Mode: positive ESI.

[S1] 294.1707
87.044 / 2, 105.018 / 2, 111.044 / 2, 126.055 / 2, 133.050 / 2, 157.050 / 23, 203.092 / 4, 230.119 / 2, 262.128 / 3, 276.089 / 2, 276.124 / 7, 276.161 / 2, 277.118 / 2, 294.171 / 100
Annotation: Tentative composition C16H24NO4+. This scan alone may not settle the call. Eluted at 48 s.
Peaks: 87.044 C4H7O2+ | 105.018 C3H5O4+ | 111.044 C6H7O2+ | 126.055 C6H8NO2+ | 133.050 C5H9O4+ | 157.050 C7H9O4+ | 294.171 C16H24NO4+ precursor

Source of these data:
Source given for the study: environmental samples
MS platform: Q Exactive
Study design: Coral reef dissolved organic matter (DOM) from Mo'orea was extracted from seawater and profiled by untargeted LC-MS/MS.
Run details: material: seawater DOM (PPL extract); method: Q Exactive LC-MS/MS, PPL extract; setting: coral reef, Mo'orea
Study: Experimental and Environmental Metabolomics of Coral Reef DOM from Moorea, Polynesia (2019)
